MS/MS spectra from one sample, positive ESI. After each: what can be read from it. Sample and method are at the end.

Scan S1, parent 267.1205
123.042:0.06 [C5H8NaO2+]|123.080:0.01|161.094:0.02 [C9H14NaO+]|163.074:0.02|165.092:0.01 [C10H13O2+]|179.104:0.15 [C9H16NaO2+]|189.091:0.02 [C12H13O2+]|191.069:0.03 [C9H12NaO3+]|209.079:0.34 [C9H14NaO4+]|221.115:0.03 [C11H18NaO3+]|231.101:0.02|249.111:0.03 [C12H18NaO4+]|267.121:1.00 [C12H20NaO5+ precursor]
Assignment: Likely formula C12H20O5 ([M+Na]+, ion C12H20NaO5+). RT 223 s.

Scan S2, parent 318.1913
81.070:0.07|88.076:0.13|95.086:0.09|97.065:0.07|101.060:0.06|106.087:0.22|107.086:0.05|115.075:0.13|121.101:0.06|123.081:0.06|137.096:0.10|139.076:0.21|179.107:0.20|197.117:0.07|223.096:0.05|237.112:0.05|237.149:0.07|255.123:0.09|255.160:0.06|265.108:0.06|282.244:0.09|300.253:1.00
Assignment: Best ion formula, uncertain: C15H28NO6+. RT 225 s.

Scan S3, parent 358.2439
89.060:0.79 [C4H9O2+]|103.075:1.00 [C5H11O2+ (piece *CCOCCOC)]|133.086:0.52 [C6H13O3+]|147.102:0.39 [C7H15O3+ (piece *CCOCCOCCOC)]|177.112:0.11 [C8H17O4+]|341.217:0.33 [C15H33O8+]
Assignment: Likely COCCOCCOCCOCCOCCOCCOCCO (C15H32O8, [M+NH4]+). Likely class: Organooxygen compounds. RT 228 s.
Possible structures for C15H32O8 [M+NH4]+ (probability): 76% COCCOCCOCCOCCOCCOCCOCCO; 24% not listed

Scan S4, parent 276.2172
88.076:0.15 [C4H10NO+]|95.086:0.04 [C7H11+]|97.065:0.10 [C6H9O+]|106.086:0.19 [C4H12NO2+]|111.081:0.06 [C7H11O+]|115.076:0.07 [C6H11O2+]|123.044:0.04 [C7H7O2+]|137.096:0.05 [C9H13O+]|139.076:0.23 [C8H11O2+]|155.071:0.09|155.107:0.34|163.076:0.05|173.081:0.06|181.086:0.04|201.076:0.15|213.148:0.04|223.098:0.05|226.180:0.11 [C13H24NO2+]|241.107:0.13|258.207:0.10 [C14H28NO3+]|259.118:0.11|276.217:1.00 [C14H30NO4+ precursor]
Assignment: Best ion formula, uncertain: C14H30NO4+. RT 228 s.

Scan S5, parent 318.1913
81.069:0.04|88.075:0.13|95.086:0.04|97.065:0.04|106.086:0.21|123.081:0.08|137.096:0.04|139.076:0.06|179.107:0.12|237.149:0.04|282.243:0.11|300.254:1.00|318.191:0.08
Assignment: Best ion formula, uncertain: C15H28NO6+. RT 230 s.

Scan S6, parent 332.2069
88.076:0.53|97.065:0.40 [C6H9O+]|99.044:0.32 [C5H7O2+]|106.086:0.41|109.065:0.48 [C7H9O+]|118.086:0.40|121.101:0.30 [C9H13+]|123.080:0.46|139.075:0.30 [C8H11O2+]|153.054:0.67 [C8H9O3+]|165.091:0.33 [C10H13O2+]|169.086:0.81 [C9H13O3+]|191.107:0.46|211.097:0.35|215.128:0.47 [C11H19O4+]|233.117:0.52 [C14H17O3+]|251.128:0.40 [C14H19O4+]|269.140:0.79 [C14H21O5+]|279.123:0.40|297.134:0.43|314.233:1.00|332.207:0.77 [C16H30NO6+ precursor]
Assignment: Best ion formula, uncertain: C16H30NO6+. RT 231 s.

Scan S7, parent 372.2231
87.044:0.06 [C4H7O2+]|89.060:1.00 [C4H9O2+ (piece *CCOCCO)]|117.055:0.93 [C5H9O3+]|133.086:0.73 [C6H13O3+ (piece *CCOCCOCCO)]|161.082:0.09 [C7H13O4+]|177.112:0.15 [C8H17O4+ (piece *CCOCCOCCOCCO)]|327.201:0.35 [C14H31O8+]|355.197:0.17 [C15H31O9+]
Assignment: Likely COC(=O)COCCOCCOCCOCCOCCOCCO (C15H30O9, [M+NH4]+). Likely class: Carboxylic acids and derivatives. RT 234 s.
Possible structures for C15H30O9 [M+NH4]+ (probability): 72% COC(=O)COCCOCCOCCOCCOCCOCCO; 5% O=C(O)CCOCCOCCOCCOCCOCCOCCO; 23% not listed

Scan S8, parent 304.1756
88.076:0.10 [C4H10NO+]|97.065:0.16 [C6H9O+]|106.086:0.12 [C4H12NO2+]|109.065:0.09 [C7H9O+]|111.117:0.19 [C8H15+]|113.060:0.13 [C6H9O2+]|121.101:0.09 [C9H13+]|123.081:0.16|135.081:0.08 [C9H11O+]|139.076:0.12 [C8H11O2+]|151.076:0.08 [C9H11O2+]|165.091:0.11 [C10H13O2+]|169.086:0.08 [C9H13O3+]|191.070:0.10 [C11H11O3+]|215.128:1.00 [C11H19O4+]|223.133:0.09 [C13H19O3+]|233.117:0.09 [C14H17O3+]|251.091:0.09|251.128:0.15 [C14H19O4+]|269.104:0.10|269.139:0.22 [C14H21O5+]|286.239:0.09
Assignment: Best ion formula, uncertain: C14H26NO6+. RT 235 s.

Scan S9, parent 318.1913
81.070:0.06 [C6H9+]|88.076:0.18|95.086:0.12 [C7H11+]|97.065:0.19 [C6H9O+]|99.044:0.11 [C5H7O2+]|101.060:0.23 [C5H9O2+]|106.086:0.27|109.065:0.09 [C7H9O+]|109.101:0.13 [C8H13+]|121.101:0.07 [C9H13+]|123.081:0.30|137.096:0.09 [C9H13O+]|139.076:0.10 [C8H11O2+]|155.107:0.06 [C9H15O2+]|169.086:0.15 [C9H13O3+]|179.107:0.10|197.117:0.12 [C11H17O3+]|199.133:0.09 [C11H19O3+]|225.112:0.07 [C12H17O4+]|282.242:0.11|283.118:0.07|300.254:1.00
Assignment: Best ion formula, uncertain: C15H28NO6+. RT 236 s.

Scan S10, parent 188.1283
79.055:0.09 [C6H7+]|83.086:0.11 [C6H11+]|93.070:0.06 [C7H9+]|97.101:0.24 [C7H13+]|107.086:0.39 [C8H11+]|111.081:0.09 [C7H11O+]|124.112:0.13 [C8H14N+]|125.096:0.41 [C8H13O+]|135.081:0.28 [C9H11O+]|142.123:0.20 [C8H16NO+]|152.107:0.19 [C9H14NO+]|153.091:0.25 [C9H13O2+]|170.118:1.00 [C9H16NO2+]|171.102:0.04 [C9H15O3+]
Assignment: [M+H]+ of C9H17NO3; best candidate, uncertain: 9-amino-9-oxononanoic acid, NC(=O)CCCCCCCC(=O)O. Likely class: Fatty Acyls. RT 241 s.
Possible structures for C9H17NO3 [M+H]+ (probability): 53% 9-amino-9-oxononanoic acid, NC(=O)CCCCCCCC(=O)O; 7% 8-amino-7-oxononanoic acid, CC(N)C(=O)CCCCCC(=O)O; 5% 8-amino-2-methyl-8-oxooctanoic acid, CC(CCCCCC(N)=O)C(=O)O; 35% not listed

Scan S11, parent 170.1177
79.055:0.36 [C6H7+]|81.070:0.28 [C6H9+]|82.073:0.29|83.086:0.40 [C6H11+]|86.060:0.08 [C4H8NO+]|93.070:0.17 [C7H9+]|97.101:0.79 [C7H13+]|100.112:0.11 [C6H14N+]|107.086:0.69 [C8H11+]|109.065:0.31 [C7H9O+]|109.101:0.10 [C8H13+]|110.068:1.00|111.044:0.09 [C6H7O2+]|112.048:0.11|124.084:0.24|124.112:0.41 [C8H14N+]|125.096:0.69 [C8H13O+]|135.081:0.33 [C9H11O+]|142.123:0.25 [C8H16NO+]|152.107:0.19 [C9H14NO+]|153.091:0.18 [C9H13O2+]|170.118:0.59 [C9H16NO2+ precursor]
Assignment: Composition C9H16NO2+; not identified further. RT 241 s.

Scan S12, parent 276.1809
88.076:0.45|89.060:0.79 [C4H9O2+]|97.065:0.28 [C6H9O+]|106.086:0.67|109.023:0.83|111.081:0.11 [C7H11O+]|113.060:0.22 [C6H9O2+]|115.075:0.66 [C6H11O2+]|133.086:0.51 [C6H13O3+]|139.076:0.15 [C8H11O2+]|153.049:0.54|155.107:0.21 [C9H15O2+]|181.086:0.16 [C10H13O3+]|195.138:0.09 [C12H19O2+]|197.075:0.18|215.128:0.16 [C11H19O4+]|223.133:0.21 [C13H19O3+]|241.108:0.19|258.171:0.20 [C13H24NO4+]|258.206:0.17|258.244:0.09|259.113:1.00
Assignment: Composition C13H26NO5+; not identified further. RT 242 s.

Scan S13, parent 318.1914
88.076:0.13|95.086:0.09 [C7H11+]|97.065:0.18 [C6H9O+]|99.044:0.07 [C5H7O2+]|101.060:0.29 [C5H9O2+]|106.086:0.16|109.065:0.07 [C7H9O+]|109.101:0.12 [C8H13+]|123.080:0.11|125.060:0.06 [C7H9O2+]|137.096:0.14 [C9H13O+]|139.076:0.10 [C8H11O2+]|141.091:0.07 [C8H13O2+]|155.107:0.08 [C9H15O2+]|165.091:0.08 [C10H13O2+]|169.086:0.11 [C9H13O3+]|179.107:0.08|183.102:0.07 [C10H15O3+]|199.133:0.05 [C11H19O3+]|225.113:0.07 [C12H17O4+]|282.243:0.21|300.254:1.00
Assignment: Best ion formula, uncertain: C15H28NO6+. RT 242 s.

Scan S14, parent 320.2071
88.076:0.29|95.085:0.34 [C7H11+]|97.065:1.00 [C6H9O+]|99.044:0.28 [C5H7O2+]|101.060:0.30 [C5H9O2+]|106.086:0.61|109.065:0.24 [C7H9O+]|111.080:0.43 [C7H11O+]|113.060:0.20 [C6H9O2+]|115.075:0.24 [C6H11O2+]|123.081:0.37|125.060:0.33 [C7H9O2+]|139.075:0.32 [C8H11O2+]|165.091:0.27 [C10H13O2+]|179.107:0.24|185.081:0.24|207.102:0.20 [C12H15O3+]|225.113:0.20 [C12H17O4+]|267.123:0.25|284.258:0.18|285.133:0.19|302.269:0.68
Assignment: Best ion formula, uncertain: C15H30NO6+. RT 243 s.

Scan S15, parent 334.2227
88.076:0.12|95.086:0.09 [C7H11+]|97.065:0.64 [C6H9O+]|101.060:0.14 [C5H9O2+]|106.086:0.11|109.065:0.10 [C7H9O+]|111.081:0.16 [C7H11O+]|113.060:0.12 [C6H9O2+]|115.076:0.09 [C6H11O2+]|123.081:0.14|137.096:0.10 [C9H13O+]|139.076:0.13 [C8H11O2+]|141.091:0.08 [C8H13O2+]|153.091:0.13 [C9H13O2+]|155.071:0.07 [C8H11O3+]|169.086:0.08 [C9H13O3+]|179.107:0.20 [C11H15O2+]|195.102:0.12|270.207:1.00 [C15H28NO3+]|284.223:0.14|302.233:0.46|316.250:0.20
Assignment: Best ion formula, uncertain: C16H32NO6+. RT 243 s.

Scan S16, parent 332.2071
88.076:0.56|97.065:0.22 [C6H9O+]|106.086:0.54|111.044:0.29 [C6H7O2+]|113.060:0.19 [C6H9O2+]|118.086:0.75|123.080:0.49|125.060:0.23 [C7H9O2+]|139.076:0.21 [C8H11O2+]|151.076:0.21 [C9H11O2+]|153.055:0.55 [C8H9O3+]|153.091:0.20 [C9H13O2+]|165.091:0.21 [C10H13O2+]|169.086:0.66 [C9H13O3+]|191.107:0.33|209.118:0.27|233.117:0.37 [C14H17O3+]|251.129:0.55 [C14H19O4+]|269.138:0.53 [C14H21O5+]|279.123:0.45|297.134:0.40|314.233:1.00
Assignment: Best ion formula, uncertain: C16H30NO6+. RT 243 s.

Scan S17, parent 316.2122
81.070:0.10 [C6H9+]|88.076:0.26|95.086:0.08 [C7H11+]|99.081:0.06 [C6H11O+]|102.091:0.06|105.070:0.10 [C8H9+]|106.086:0.32|107.086:0.22 [C8H11+]|109.065:0.05 [C7H9O+]|113.060:0.15 [C6H9O2+]|113.096:0.09 [C7H13O+]|121.101:0.06 [C9H13+]|125.096:0.70 [C8H13O+]|127.076:0.23 [C7H11O2+]|133.101:0.07 [C10H13+]|141.091:0.10 [C8H13O2+]|155.107:0.18 [C9H15O2+]|175.149:0.12 [C13H19+]|193.160:0.06 [C13H21O+]|211.169:0.19 [C13H23O2+]|280.227:0.06|298.238:1.00
Assignment: Best ion formula, uncertain: C16H30NO5+. RT 252 s.

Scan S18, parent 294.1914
97.065:0.12 [C6H9O+]|99.044:0.07 [C5H7O2+]|99.080:0.06 [C6H11O+]|101.060:0.57 [C5H9O2+]|114.091:0.45 [C6H12NO+]|121.101:0.36 [C9H13+]|123.081:0.89|127.075:0.05 [C7H11O2+]|141.091:0.08 [C8H13O2+]|150.024:0.05|161.096:0.31 [C11H13O+]|165.055:0.18|171.138:0.05 [C10H19O2+]|175.112:0.09 [C12H15O+]|179.107:0.08 [C11H15O2+]|203.107:0.34|221.118:1.00|222.181:0.06|231.142:0.05|236.098:0.07|249.137:0.20|294.196:0.06
Assignment: Composition C13H28NO6+; not identified further. Another ion of the same compound would help confirm this. RT 256 s.

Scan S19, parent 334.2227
88.076:0.64 [C4H10NO+]|93.070:0.16 [C7H9+]|95.049:0.29 [C6H7O+]|95.086:0.28 [C7H11+]|97.065:0.34 [C6H9O+]|101.060:0.20 [C5H9O2+]|106.087:1.00 [C4H12NO2+]|109.065:0.17 [C7H9O+]|109.101:0.21 [C8H13+]|111.081:0.19 [C7H11O+]|113.060:0.23 [C6H9O2+]|115.076:0.28 [C6H11O2+]|123.081:0.22|125.059:0.16 [C7H9O2+]|135.081:0.25 [C9H11O+]|139.075:0.21 [C8H11O2+]|153.091:0.24 [C9H13O2+]|155.070:0.21 [C8H11O3+]|213.112:0.19|272.259:0.18|274.238:0.20|316.249:0.94
Assignment: Best ion formula, uncertain: C16H32NO6+. RT 257 s.
Possible structures for C16H28O6 [M+NH4]+ (probability): 13% CCCCOC1C(C2COC(C)(C)O2)OC2OC(C)(C)OC21; 87% not listed

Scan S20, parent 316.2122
81.070:0.14 [C6H9+]|85.029:0.10 [C4H5O2+]|88.076:0.16|95.086:0.11 [C7H11+]|99.044:0.21 [C5H7O2+]|106.087:0.19|107.086:0.26 [C8H11+]|109.065:0.15 [C7H9O+]|113.060:0.29 [C6H9O2+]|121.102:0.16 [C9H13+]|123.081:0.10|127.076:0.51 [C7H11O2+]|141.092:0.15 [C8H13O2+]|169.123:0.17 [C10H17O2+]|175.148:0.19 [C13H19+]|211.134:0.27|211.169:0.53 [C13H23O2+]|213.112:0.11 [C11H17O4+]|253.144:0.33 [C14H21O4+]|280.228:0.14|281.138:0.10|298.238:1.00
Assignment: Likely formula C16H26O5 ([M+NH4]+, ion C16H30NO5+). RT 258 s.

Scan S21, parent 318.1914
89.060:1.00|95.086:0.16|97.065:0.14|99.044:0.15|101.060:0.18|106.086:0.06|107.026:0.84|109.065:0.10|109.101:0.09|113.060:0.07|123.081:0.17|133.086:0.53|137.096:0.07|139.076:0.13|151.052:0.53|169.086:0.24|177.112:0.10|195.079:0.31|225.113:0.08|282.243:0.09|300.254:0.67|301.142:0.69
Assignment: Best ion formula, uncertain: C15H28NO6+. RT 261 s.

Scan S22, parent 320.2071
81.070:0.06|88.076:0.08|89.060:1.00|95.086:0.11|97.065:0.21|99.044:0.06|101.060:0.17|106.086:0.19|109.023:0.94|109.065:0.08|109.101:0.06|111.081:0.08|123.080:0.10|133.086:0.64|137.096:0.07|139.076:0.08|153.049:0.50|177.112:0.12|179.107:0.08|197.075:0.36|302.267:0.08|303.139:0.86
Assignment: Best ion formula, uncertain: C15H30NO6+. RT 262 s.

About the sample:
Source given for the study: Ocean Environmental Samples
Acquired on: Q Exactive
This injection: method: Q Exactive LC-MS
Dataset: 220420 PlumesBlooms EnvMetabOrbi
